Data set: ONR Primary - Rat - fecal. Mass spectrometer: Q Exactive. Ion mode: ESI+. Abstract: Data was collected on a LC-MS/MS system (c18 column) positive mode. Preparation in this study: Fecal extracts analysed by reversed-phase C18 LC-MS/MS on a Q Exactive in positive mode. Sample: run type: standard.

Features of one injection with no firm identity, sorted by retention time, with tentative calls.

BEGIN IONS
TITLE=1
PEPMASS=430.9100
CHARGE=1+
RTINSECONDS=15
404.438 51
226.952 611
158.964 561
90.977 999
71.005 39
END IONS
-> Reads as inorganic or metal-containing ion.

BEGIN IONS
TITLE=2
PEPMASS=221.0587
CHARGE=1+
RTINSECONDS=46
221.059 999 C10H10ClN4+ precursor
192.911 42
186.090 393 C10H10N4+•
185.082 156 C10H9N4+ (loss of HCl)
90.977 216
84.960 63
71.032 30
61.042 31
58.066 34
55.923 27
51.049 24
END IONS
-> Likely formula C10H9ClN4 ([M+H]+, ion C10H10ClN4+). This scan alone may not settle the call.
Possible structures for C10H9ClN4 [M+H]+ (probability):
- 0.24 4-N-(5-chloropyrimidin-2-yl)benzene-1,4-diamine, Nc1ccc(Nc2ncc(Cl)cn2)cc1
- 0.11 Nc1ccc(Nc2nccc(Cl)n2)cc1 (in silico)
- 0.03 4-N-(6-chloropyridazin-3-yl)benzene-1,4-diamine, Nc1ccc(Nc2ccc(Cl)nn2)cc1
- 0.62 other

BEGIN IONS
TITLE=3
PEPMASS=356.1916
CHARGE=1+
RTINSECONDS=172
283.175 364 C12H27O7+ (loss of C2H3NO2)
133.086 359 C6H13O3+
89.060 599 C4H9O2+
73.029 999 C3H5O2+
END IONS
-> Likely formula C14H26O9 ([M+NH4]+, ion C14H30NO9+).
Possible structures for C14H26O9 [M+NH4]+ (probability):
- 0.19 O=C(O)CCOCCOCCOCCOCCOCCC(=O)O
- 0.14 O=COCCOCCOCCOCCOCCOCCOC=O (in silico)
- 0.67 other

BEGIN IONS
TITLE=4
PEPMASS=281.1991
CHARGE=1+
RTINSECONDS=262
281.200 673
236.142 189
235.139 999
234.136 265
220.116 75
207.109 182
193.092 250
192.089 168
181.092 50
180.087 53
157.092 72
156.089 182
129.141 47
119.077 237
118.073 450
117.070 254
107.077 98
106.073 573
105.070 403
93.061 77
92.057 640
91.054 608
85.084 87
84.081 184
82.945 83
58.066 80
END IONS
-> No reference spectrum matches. Formula: undetermined.

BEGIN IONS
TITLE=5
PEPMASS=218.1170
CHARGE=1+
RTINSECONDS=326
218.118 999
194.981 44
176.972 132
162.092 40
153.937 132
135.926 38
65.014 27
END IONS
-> Best ion formula, uncertain: C13H16NO2+. This ion alone may not settle the call.

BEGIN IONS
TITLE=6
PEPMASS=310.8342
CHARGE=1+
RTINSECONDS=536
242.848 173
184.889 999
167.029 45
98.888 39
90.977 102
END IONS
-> Reads as inorganic or metal-containing ion.

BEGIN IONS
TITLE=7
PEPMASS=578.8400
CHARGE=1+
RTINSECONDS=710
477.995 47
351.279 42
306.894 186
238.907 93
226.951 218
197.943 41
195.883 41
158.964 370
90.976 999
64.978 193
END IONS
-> Reads as inorganic or metal-containing ion.

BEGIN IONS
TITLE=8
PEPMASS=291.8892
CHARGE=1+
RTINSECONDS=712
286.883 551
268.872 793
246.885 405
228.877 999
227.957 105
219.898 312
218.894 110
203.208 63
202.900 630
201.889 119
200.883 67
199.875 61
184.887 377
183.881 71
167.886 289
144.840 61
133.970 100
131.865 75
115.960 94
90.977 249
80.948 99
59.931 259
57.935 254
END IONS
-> Reads as inorganic or metal-containing ion.

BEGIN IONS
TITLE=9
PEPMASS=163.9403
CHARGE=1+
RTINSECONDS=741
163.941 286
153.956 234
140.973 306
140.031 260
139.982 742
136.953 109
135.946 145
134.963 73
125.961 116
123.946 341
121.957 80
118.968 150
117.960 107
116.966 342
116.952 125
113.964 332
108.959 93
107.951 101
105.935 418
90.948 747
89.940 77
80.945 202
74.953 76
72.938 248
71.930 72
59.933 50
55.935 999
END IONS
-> Reads as inorganic or metal-containing ion.
